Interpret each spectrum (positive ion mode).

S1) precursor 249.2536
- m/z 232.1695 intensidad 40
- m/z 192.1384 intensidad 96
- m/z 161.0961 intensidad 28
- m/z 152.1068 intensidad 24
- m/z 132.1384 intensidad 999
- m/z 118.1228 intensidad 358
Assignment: Small ions: 132.1384 C7H18NO+, 118.1228 C6H16NO+. No confident formula. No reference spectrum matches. Retention 88.3 min.

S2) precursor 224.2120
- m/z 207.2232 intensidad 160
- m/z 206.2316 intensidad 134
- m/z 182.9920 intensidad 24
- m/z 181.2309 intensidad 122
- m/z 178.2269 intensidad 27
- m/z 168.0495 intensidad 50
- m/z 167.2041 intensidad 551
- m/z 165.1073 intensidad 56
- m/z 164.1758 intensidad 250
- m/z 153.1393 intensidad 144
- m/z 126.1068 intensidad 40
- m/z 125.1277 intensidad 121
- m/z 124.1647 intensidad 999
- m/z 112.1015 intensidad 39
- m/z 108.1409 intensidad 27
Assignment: Ion formula C13H26N3+; adduct and structure open. A better scan would help confirm this. Much of the strong signal is not assigned to this ion. Retention 88.0 min.

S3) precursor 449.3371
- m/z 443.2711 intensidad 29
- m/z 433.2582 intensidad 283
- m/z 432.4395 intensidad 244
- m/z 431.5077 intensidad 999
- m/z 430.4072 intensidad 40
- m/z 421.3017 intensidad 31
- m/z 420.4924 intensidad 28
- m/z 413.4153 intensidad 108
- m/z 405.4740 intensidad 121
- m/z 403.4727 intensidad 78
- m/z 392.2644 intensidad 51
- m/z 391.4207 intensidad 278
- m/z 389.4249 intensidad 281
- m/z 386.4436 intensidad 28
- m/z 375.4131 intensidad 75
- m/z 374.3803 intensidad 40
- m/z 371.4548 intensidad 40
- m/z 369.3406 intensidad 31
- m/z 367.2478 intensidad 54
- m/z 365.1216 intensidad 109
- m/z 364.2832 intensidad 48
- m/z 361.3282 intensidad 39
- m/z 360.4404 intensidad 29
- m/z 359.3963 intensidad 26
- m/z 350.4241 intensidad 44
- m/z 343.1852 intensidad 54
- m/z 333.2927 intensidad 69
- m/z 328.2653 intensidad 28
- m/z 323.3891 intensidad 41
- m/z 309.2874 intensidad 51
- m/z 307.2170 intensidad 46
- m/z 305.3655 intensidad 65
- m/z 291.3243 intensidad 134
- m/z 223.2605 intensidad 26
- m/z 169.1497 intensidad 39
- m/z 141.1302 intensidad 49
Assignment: Best ion formula, uncertain: C26H45N2O4+. A better scan would help confirm this. Much of the strong signal is not assigned to this ion. Retention 88.5 min.

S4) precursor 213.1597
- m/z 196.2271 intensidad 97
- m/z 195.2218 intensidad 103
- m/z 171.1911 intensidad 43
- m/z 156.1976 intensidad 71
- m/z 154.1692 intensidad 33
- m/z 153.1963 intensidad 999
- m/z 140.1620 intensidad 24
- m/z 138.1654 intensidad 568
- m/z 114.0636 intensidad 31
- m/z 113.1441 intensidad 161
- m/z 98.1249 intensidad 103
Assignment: Ion formula C11H21N2O2+; adduct and structure open. A better scan would help confirm this. Much of the strong signal is not assigned to this ion. Retention 88.3 min.

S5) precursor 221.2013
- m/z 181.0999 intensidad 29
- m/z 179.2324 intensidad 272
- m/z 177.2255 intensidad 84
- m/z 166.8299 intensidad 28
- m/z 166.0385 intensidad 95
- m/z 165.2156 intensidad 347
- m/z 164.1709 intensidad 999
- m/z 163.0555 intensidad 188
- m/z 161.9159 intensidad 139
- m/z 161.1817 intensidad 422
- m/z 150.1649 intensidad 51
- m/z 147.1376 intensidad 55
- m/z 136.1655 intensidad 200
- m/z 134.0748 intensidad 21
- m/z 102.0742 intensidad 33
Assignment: Best ion formula, uncertain: C14H25N2+. This ion alone may not settle the call. Much of the strong signal is not assigned to this ion. Retention 88.0 min.

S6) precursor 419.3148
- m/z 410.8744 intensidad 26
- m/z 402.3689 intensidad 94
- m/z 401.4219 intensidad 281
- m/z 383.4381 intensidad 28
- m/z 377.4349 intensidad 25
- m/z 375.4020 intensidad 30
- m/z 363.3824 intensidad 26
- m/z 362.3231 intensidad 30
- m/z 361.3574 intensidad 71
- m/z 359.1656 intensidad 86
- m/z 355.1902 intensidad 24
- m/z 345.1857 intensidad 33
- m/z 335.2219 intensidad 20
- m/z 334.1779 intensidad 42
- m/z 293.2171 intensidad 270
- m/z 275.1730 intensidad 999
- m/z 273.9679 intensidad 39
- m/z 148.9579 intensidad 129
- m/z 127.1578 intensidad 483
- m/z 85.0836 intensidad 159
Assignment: Best ion formula, uncertain: C26H43O4+. Much of the strong signal is not assigned to this ion. Retention 88.4 min.

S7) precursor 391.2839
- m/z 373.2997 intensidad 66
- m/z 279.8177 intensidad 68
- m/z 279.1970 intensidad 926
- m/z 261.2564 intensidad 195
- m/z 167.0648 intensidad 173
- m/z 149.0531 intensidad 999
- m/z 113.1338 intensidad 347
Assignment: Best ion formula, uncertain: C24H39O4+. Retention 88.3 min.

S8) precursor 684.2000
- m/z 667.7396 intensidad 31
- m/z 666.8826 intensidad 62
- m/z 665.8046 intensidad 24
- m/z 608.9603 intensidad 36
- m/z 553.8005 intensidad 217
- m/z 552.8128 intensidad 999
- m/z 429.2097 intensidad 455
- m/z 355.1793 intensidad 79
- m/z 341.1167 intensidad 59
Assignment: Likely siloxane background ion. A better scan would help confirm this. Retention 88.2 min.

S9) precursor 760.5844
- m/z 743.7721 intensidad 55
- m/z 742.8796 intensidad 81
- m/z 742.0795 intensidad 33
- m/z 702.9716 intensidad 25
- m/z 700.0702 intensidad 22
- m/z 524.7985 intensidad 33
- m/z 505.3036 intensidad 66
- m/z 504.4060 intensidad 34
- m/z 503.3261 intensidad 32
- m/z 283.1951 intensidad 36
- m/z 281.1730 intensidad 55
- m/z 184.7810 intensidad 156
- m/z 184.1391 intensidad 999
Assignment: Ion formula C42H83NO8P+; adduct and structure open. A better scan would help confirm this. Retention 88.5 min.

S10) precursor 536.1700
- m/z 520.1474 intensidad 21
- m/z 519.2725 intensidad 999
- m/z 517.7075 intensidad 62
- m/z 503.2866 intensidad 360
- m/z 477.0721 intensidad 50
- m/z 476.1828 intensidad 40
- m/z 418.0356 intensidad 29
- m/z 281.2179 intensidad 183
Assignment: Likely siloxane background ion. A better scan would help confirm this. Retention 88.1 min.

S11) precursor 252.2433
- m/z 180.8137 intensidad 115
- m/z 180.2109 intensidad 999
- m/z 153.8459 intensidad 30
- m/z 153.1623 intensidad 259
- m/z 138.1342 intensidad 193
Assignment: Ion formula C15H30N3+; adduct and structure open. A better scan would help confirm this. Much of the strong signal is not assigned to this ion. Retention 88.4 min.

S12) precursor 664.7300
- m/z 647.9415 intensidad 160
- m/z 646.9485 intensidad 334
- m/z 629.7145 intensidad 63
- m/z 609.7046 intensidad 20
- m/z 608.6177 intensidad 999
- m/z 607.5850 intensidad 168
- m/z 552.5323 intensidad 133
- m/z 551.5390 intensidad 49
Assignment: Likely inorganic or metal-containing ion. A better scan would help confirm this. Retention 87.7 min.

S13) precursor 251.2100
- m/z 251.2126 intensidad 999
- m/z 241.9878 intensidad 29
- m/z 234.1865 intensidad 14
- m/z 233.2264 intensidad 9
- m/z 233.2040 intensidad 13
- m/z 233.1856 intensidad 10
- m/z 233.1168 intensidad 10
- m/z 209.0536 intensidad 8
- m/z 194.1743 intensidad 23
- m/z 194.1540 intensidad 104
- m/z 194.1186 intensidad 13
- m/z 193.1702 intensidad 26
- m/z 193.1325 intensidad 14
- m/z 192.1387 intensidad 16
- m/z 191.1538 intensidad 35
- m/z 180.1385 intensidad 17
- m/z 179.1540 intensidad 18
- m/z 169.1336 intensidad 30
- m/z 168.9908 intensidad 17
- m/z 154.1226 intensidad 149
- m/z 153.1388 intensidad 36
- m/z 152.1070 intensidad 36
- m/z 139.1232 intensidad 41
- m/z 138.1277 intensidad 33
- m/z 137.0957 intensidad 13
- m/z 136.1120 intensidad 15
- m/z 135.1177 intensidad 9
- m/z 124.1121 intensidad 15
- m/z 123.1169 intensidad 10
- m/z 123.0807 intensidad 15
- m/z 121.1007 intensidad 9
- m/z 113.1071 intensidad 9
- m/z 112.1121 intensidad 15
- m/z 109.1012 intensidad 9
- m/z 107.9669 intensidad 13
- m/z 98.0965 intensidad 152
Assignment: Tentative formulas, best first: C15H27N2O+ (score 0.57, explains 88%). The first would be C15H26N2O as [M+H]+. Under C15H27N2O+: main product ions: 194.1540 C12H20NO+, 154.1226 C9H16NO+, 98.0965 C6H12N+. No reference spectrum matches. Retention 88.4 min.

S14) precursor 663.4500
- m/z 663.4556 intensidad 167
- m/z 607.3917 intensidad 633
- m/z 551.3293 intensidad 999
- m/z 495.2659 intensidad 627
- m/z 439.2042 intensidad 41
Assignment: Peaks explained: 607.3917 C38H56O4P+, 551.3293 C34H48O4P+, 495.2659 C30H40O4P+. [M+H]+ of C42H63O4P, probably Tris(2,4-di-tert-butylphenyl)phosphate, CC(C)(C)c1ccc(OP(=O)(Oc2ccc(C(C)(C)C)cc2C(C)(C)C)Oc2ccc(C(C)(C)C)cc2C(C)(C)C)c(C(C)(C)C)c1. Class: Organic phosphoric acids and derivatives. Retention 87.8 min.
Ranked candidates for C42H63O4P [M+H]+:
  0.80 Tris(2,4-di-tert-butylphenyl)phosphate, CC(C)(C)c1ccc(OP(=O)(Oc2ccc(C(C)(C)C)cc2C(C)(C)C)Oc2ccc(C(C)(C)C)cc2C(C)(C)C)c(C(C)(C)C)c1
  0.04 tris(3,5-ditert-butylphenyl) phosphate, CC(C)(C)c1cc(OP(=O)(Oc2cc(C(C)(C)C)cc(C(C)(C)C)c2)Oc2cc(C(C)(C)C)cc(C(C)(C)C)c2)cc(C(C)(C)C)c1
  0.16 other

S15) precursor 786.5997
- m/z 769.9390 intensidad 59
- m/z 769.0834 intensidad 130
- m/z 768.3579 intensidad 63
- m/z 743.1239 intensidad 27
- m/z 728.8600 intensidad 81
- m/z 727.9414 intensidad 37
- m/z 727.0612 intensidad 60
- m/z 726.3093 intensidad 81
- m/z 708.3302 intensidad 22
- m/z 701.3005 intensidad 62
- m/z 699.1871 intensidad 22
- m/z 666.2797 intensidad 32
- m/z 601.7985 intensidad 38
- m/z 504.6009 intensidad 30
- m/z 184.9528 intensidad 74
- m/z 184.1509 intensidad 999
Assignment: Best ion formula, uncertain: C44H85NO8P+. Much of the strong signal is not assigned to this ion. Retention 87.8 min.

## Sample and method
Organism or sample type: Homo sapiens
Instrument: LTQ Orbitrap Velos
Material: primary human airway epithelial cells
Treatment: icMERS-CoV infection
Method: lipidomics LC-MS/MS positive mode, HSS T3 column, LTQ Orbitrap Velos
Time: 12 h
Project: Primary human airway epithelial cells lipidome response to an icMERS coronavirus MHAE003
